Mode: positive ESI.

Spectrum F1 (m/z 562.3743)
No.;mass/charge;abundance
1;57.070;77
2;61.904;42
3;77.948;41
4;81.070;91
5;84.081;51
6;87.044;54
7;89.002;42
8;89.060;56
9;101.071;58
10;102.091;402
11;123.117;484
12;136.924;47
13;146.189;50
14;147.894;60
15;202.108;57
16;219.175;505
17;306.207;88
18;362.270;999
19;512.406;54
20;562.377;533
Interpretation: Peaks explained: 362.270 C22H36NO3+, 306.207 C18H28NO3+, 219.175 C15H23O+, 123.117 C9H15+, 102.091 C5H12NO+, 81.070 C6H9+. Tentative composition C32H52NO7+. tR 3.7 min.
Chance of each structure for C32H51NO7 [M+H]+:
CC(C)(C)c1cc(CCC(=O)OCCN2C(C)(C)CC(OC(=O)CCC(=O)O)CC2(C)C)cc(C(C)(C)C)c1O (in silico) 0.19
not listed 0.81

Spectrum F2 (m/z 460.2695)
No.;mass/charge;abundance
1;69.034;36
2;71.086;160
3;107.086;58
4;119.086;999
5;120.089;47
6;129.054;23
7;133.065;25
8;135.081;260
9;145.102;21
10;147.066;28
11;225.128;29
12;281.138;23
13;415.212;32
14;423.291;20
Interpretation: Ion formula C26H38NO6+; adduct and structure open. This scan alone may not settle the call. tR 3.7 min.

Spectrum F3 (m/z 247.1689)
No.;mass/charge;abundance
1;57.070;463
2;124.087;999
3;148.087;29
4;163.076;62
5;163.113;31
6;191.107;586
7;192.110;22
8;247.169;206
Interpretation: Precursor loses C4H8 to 191.107. Fragments: 191.107 C12H15O2+, 163.076 C10H11O2+, 57.070 C4H9+. Tentative composition C16H23O2+. tR 3.7 min.

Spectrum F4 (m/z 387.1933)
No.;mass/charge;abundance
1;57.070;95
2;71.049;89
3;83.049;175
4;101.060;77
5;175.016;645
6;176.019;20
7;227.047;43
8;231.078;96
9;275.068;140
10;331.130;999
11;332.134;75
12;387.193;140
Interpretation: Precursor loses C4H8 to 331.130. Fragments: 331.130 C17H19N2O5+, 275.068 C13H11N2O5+, 83.049 C5H7O+. Tentative composition C21H27N2O5+. tR 3.8 min.

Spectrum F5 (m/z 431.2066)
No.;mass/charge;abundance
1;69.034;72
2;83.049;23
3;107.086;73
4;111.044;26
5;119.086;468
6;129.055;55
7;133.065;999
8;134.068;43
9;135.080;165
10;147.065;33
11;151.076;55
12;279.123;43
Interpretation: Fragment formulas: 135.080 C9H11O+, 133.065 C9H9O+, 119.086 C9H11+, 107.086 C8H11+. Tentative composition C24H31O7+. tR 3.8 min.

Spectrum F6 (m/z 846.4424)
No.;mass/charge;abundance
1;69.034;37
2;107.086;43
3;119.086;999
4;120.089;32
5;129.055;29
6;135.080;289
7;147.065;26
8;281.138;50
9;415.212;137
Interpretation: Tentative composition C48H64NO12+. This ion alone may not settle the call. tR 3.9 min.

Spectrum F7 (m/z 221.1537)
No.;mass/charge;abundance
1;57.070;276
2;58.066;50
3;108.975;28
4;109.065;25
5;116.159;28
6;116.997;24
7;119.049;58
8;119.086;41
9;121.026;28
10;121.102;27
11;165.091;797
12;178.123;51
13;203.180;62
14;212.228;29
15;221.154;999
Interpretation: Precursor loses C4H8 to 165.091. Fragments: 165.091 C10H13O2+, 119.086 C9H11+, 119.049 C8H7O+, 57.070 C4H9+. Ion C14H21O2+, likely [M+H]+ of C14H20O2; structure open. tR 3.9 min.
Chance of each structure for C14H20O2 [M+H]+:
2,2,5,7,8-Pentamethyl-6-chromanol, Cc1c(C)c2c(c(C)c1O)CCC(C)(C)O2 0.21
2,2,5,6,8-pentamethyl-3,4-dihydrochromen-7-ol, Cc1c(C)c2c(c(C)c1O)OC(C)(C)CC2 0.06
2,4,4,5,7-pentamethyl-2,3-dihydrochromen-6-ol, Cc1cc2c(c(C)c1O)C(C)(C)CC(C)O2 0.04
butyl 4-propan-2-ylbenzoate, CCCCOC(=O)c1ccc(C(C)C)cc1 0.03
not listed 0.66

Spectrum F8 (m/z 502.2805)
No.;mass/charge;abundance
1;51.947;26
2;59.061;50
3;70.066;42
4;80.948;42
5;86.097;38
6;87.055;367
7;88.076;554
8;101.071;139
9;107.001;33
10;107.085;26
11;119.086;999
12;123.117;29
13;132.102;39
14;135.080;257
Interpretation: By mass alone: 119.086 C9H11+, 88.076 C4H10NO+, 87.055 C3H7N2O+. Ranked ion formulas (unconfirmed): C29H36N5O3+, score 0.10. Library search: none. tR 3.9 min.

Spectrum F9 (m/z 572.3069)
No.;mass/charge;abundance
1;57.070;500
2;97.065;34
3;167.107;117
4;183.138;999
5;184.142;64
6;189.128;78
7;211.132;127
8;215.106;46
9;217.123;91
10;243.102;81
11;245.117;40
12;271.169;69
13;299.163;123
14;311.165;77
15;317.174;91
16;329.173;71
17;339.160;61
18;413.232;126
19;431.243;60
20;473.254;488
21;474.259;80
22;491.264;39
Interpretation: Tentative composition C25H50NO11S+. This scan alone may not settle the call. tR 3.9 min.

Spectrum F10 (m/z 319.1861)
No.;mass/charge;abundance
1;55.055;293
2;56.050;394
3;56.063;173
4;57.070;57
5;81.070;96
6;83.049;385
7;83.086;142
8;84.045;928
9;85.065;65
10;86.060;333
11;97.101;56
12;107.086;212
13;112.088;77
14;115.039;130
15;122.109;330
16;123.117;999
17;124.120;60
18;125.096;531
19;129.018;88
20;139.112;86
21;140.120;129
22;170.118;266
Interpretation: Ion C14H27N2O6+, likely [M+NH4]+ of C14H23NO6; structure open. This ion alone may not settle the call. tR 3.9 min.

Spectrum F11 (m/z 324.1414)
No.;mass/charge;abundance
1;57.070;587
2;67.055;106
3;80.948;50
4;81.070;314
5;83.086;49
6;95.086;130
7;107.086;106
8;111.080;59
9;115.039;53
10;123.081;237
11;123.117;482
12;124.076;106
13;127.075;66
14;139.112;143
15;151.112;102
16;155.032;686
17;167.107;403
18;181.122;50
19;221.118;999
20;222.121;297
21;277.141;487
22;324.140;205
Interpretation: Fragments: 221.118 C13H17O3+, 155.032 C5H8NaO4+, 57.070 C4H9+. Tentative composition C14H23NNaO6+. tR 3.9 min.

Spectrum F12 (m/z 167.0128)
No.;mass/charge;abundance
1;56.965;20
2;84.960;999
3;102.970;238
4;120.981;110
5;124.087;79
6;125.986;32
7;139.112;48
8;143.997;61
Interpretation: Reads as inorganic or metal-containing ion. tR 3.9 min.

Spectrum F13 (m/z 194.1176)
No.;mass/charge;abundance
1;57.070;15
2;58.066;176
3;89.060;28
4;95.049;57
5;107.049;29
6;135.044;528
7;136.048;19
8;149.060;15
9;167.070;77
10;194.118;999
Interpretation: Precursor loses C3H9N to 135.044. Assigned ions: 135.044 C8H7O2+, 58.066 C3H8N+. Ion C11H16NO2+, likely [M]+ of C11H16NO2; structure open. tR 3.9 min.
Chance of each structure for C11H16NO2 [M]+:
(4-carboxyphenyl)methyl-trimethylazanium, C[N+](C)(C)Cc1ccc(C(=O)O)cc1 0.57
(3-carboxyphenyl)methyl-trimethylazanium, C[N+](C)(C)Cc1cccc(C(=O)O)c1 0.06
not listed 0.37

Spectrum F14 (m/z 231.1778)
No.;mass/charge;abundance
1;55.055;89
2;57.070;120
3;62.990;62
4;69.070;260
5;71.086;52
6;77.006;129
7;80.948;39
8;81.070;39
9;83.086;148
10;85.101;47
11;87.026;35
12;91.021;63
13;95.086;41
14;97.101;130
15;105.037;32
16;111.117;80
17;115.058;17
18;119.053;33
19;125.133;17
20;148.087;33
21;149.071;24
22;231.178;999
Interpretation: Main product ions: 83.086 C6H11+, 69.070 C5H9+. Ion C13H27OS+, likely [M+H]+ of C13H26OS; structure open. tR 4.0 min.
Chance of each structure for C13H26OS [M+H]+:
1-sulfinyltridecane, CCCCCCCCCCCCC=S=O 0.11
not listed 0.89

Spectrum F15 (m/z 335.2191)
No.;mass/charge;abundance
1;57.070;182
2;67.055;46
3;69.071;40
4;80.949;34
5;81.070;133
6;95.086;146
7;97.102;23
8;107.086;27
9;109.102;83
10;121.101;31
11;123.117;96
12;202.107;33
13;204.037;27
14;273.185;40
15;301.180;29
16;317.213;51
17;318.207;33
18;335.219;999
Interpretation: Fragments: 123.117 C9H15+, 109.102 C8H13+, 95.086 C7H11+, 81.070 C6H9+, 67.055 C5H7+, 57.070 C4H9+. Tentative composition C18H32NaO4+. tR 4.0 min.

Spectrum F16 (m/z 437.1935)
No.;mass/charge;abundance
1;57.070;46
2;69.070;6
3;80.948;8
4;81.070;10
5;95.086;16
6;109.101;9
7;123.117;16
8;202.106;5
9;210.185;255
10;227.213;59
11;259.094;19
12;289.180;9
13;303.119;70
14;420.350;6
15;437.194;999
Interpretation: Tentative composition C24H30NaO6+. This scan alone may not settle the call. tR 4.0 min.

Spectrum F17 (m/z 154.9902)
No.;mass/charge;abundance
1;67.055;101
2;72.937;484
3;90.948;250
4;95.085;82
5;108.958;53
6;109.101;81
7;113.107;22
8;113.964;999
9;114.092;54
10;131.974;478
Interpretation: Reads as inorganic or metal-containing ion. tR 4.0 min.

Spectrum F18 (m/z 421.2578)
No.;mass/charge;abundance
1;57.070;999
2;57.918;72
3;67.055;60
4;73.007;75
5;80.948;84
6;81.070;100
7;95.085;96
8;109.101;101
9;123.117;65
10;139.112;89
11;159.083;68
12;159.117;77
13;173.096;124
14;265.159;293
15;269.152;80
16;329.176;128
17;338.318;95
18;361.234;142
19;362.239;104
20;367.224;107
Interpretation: Main product ions: 173.096 C12H13O+, 109.101 C8H13+, 81.070 C6H9+, 57.070 C4H9+. Tentative composition C24H37O6+. tR 4.0 min.

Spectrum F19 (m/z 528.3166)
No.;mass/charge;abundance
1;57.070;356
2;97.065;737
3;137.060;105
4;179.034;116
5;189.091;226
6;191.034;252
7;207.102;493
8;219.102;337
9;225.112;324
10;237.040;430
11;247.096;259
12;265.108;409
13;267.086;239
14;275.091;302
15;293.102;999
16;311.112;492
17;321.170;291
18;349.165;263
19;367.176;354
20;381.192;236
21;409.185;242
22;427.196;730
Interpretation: Assigned ions: 427.196 C21H31O9+, 311.112 C15H19O7+, 207.102 C12H15O3+, 97.065 C6H9O+. Ion C27H46NO9+, likely [M+NH4]+ of C27H42O9; structure open. tR 4.0 min.

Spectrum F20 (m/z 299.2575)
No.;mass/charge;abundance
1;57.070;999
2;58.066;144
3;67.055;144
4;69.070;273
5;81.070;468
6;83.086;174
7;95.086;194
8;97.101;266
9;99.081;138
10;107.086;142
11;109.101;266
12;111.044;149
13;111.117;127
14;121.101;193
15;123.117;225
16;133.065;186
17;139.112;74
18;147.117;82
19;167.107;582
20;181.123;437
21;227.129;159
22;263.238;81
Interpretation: Fragment formulas: 81.070 C6H9+, 69.070 C5H9+, 57.070 C4H9+. Ion C18H35O3+, likely [M+H]+ of C18H34O3; structure open. tR 4.1 min.

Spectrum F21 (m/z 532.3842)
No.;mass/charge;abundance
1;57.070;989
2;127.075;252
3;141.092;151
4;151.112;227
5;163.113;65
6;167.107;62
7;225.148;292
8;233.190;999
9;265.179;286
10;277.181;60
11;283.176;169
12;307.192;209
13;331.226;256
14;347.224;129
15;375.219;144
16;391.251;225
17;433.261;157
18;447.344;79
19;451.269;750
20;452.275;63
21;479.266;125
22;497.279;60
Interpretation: Fragments: 233.190 C16H25O+, 225.148 C13H21O3+, 57.070 C4H9+. [M+NH4]+ of C28H50O8, probably CC(C)(C)CC(C)(C)c1ccc(OCCOCCOCCOCCOCCOCCOCCO)cc1. Class: Benzene and substituted derivatives. tR 4.1 min.
Chance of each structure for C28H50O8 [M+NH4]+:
CC(C)(C)CC(C)(C)c1ccc(OCCOCCOCCOCCOCCOCCOCCO)cc1 0.71
not listed 0.29

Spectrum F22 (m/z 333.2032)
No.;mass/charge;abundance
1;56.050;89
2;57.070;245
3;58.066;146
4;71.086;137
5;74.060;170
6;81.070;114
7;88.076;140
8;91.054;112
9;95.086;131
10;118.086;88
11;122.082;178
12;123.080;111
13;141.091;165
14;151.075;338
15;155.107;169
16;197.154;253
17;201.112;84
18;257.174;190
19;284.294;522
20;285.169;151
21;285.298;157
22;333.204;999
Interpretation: Ion C18H30NaO4+, likely [M+Na]+ of C18H30O4; structure open. This scan alone may not settle the call. tR 4.2 min.

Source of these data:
Source given for the study: environmental samples
Instrument: Q Exactive
Preparation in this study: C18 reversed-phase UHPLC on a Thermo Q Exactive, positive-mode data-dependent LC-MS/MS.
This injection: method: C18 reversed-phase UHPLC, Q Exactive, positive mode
Title: EMP 500 Metabolomics
Accession: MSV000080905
